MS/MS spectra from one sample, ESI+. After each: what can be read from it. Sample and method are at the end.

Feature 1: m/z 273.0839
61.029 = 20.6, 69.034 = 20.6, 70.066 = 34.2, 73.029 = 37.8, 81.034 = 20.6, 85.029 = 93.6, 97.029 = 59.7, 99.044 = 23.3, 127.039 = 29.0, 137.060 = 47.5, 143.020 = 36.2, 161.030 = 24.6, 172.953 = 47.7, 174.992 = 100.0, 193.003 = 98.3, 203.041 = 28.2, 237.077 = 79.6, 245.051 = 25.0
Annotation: By mass alone: 127.039 C6H7O3+, 99.044 C5H7O2+, 97.029 C5H5O2+, 85.029 C4H5O2+, 81.034 C5H5O+, 73.029 C3H5O2+, 70.066 C4H8N+, 69.034 C4H5O+, 61.029 C2H5O2+. No formula scored well. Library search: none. RT = 22 s

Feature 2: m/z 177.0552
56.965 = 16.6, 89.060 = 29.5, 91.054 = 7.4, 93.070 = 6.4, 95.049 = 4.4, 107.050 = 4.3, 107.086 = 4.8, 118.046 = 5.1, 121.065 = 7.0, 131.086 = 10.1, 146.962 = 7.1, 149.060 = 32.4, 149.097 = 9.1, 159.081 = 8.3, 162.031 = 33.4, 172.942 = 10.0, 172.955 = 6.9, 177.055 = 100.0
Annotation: Composition C10H9O3+; not identified further. RT = 47 s

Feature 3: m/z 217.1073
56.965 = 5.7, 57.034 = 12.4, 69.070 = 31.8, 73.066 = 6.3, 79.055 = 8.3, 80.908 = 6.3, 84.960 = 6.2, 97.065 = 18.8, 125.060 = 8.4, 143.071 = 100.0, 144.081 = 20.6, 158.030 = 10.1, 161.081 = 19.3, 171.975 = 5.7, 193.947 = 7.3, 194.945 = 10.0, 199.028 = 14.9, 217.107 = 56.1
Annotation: Best ion formula, uncertain: C10H17O5+. Another ion of the same compound would help confirm this. RT = 106 s.
Peak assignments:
m/z 217.107 C10H17O5+ precursor
m/z 161.081 C7H13O4+ (C3H4O lost)
m/z 143.071 C7H11O3+ (C3H6O2 lost)
m/z 125.060 C7H9O2+ (C3H8O3 lost)
m/z 97.065 C6H9O+
m/z 79.055 C6H7+
m/z 73.066 C4H9O+
m/z 69.070 C5H9+
m/z 57.034 C3H5O+

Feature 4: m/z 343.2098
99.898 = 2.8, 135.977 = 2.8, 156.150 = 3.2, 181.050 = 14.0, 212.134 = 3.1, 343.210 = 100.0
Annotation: Best ion formula, uncertain: C16H32NaO6+. RT = 131 s

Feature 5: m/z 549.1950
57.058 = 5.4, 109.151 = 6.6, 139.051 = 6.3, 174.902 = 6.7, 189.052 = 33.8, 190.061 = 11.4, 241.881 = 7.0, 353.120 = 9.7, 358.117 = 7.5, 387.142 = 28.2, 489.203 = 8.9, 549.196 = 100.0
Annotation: Best ion formula, uncertain: C25H34NaO12+. RT = 141 s.
Peak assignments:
m/z 549.196 C25H34NaO12+ precursor
m/z 387.142 C19H24NaO7+
m/z 190.061 C9H11NaO3+•
m/z 189.052 C9H10NaO3+

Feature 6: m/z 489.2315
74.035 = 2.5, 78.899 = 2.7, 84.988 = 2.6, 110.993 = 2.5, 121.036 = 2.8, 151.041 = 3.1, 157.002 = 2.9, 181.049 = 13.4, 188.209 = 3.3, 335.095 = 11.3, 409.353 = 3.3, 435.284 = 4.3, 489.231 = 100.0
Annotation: Best ion formula, uncertain: C21H38NaO11+. RT = 159 s

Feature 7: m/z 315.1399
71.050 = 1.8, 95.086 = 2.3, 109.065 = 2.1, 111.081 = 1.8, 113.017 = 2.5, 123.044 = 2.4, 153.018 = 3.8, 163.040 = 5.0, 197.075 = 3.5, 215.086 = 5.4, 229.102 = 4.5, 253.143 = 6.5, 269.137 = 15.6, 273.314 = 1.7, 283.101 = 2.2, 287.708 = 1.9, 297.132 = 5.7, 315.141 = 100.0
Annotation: By mass alone: 123.044 C7H7O2+, 111.081 C7H11O+, 109.065 C7H9O+, 95.086 C7H11+, 71.050 C4H7O+. No formula scored well. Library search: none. RT = 159 s

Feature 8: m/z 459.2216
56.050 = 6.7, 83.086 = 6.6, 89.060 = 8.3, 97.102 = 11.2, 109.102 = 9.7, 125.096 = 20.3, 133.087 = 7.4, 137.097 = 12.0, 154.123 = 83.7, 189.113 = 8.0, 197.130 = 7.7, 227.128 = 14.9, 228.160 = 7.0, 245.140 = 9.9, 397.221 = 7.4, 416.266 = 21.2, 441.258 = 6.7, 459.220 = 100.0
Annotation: Best ion formula, uncertain: C20H36NaO10+. Another ion of the same compound would help confirm this. RT = 216 s

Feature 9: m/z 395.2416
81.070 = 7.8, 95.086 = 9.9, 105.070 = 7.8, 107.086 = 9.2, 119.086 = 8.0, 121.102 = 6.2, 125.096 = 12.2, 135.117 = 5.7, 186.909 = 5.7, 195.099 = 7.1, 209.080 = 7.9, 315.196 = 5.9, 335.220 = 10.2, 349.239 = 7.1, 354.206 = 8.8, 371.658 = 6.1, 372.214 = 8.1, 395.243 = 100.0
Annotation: Best ion formula, uncertain: C20H36NaO6+. RT = 270 s.
Peak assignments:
m/z 395.243 C20H36NaO6+ precursor
m/z 335.220 C18H32NaO4+ (C2H4O2 lost)
m/z 209.080 C9H14NaO4+
m/z 195.099 C9H16NaO3+
m/z 135.117 C10H15+
m/z 125.096 C8H13O+
m/z 121.102 C9H13+
m/z 119.086 C9H11+
m/z 107.086 C8H11+
m/z 105.070 C8H9+
m/z 95.086 C7H11+
m/z 81.070 C6H9+

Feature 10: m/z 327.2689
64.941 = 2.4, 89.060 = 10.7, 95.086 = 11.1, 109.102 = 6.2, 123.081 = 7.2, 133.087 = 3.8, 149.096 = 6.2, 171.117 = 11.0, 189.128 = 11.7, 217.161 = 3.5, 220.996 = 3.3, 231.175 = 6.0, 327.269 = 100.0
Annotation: Best ion formula, uncertain: C23H35O+. RT = 431 s.
Peak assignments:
m/z 327.269 C23H35O+ precursor
m/z 231.175 C16H23O+ (C7H12 lost)
m/z 189.128 C13H17O+
m/z 171.117 C13H15+
m/z 149.096 C10H13O+
m/z 123.081 C8H11O+
m/z 109.102 C8H13+
m/z 95.086 C7H11+
Chance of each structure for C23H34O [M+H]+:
CCCC=C1CCC2C3CCC4=C(CC=C(OC)C4)C3CCC12C 13%
COc1cc(C)cc(CC2C(C)=CCC3C(C)(C)CCCC23C)c1 5%
something else 82%

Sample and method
Sample origin: Homo sapiens
Instrument: Q Exactive
Preparation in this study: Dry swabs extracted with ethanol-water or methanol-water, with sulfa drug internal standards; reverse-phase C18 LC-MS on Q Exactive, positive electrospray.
This injection: material: skin swab; clinical group: Staphylococcus aureus device infection; treatment: bacteriophage therapy with antibiotics; time: day 22; method: C18 reverse phase, positive ESI, Q Exactive; extract: ethanol-water (1:1)
Project: Bacteriophage
MassIVE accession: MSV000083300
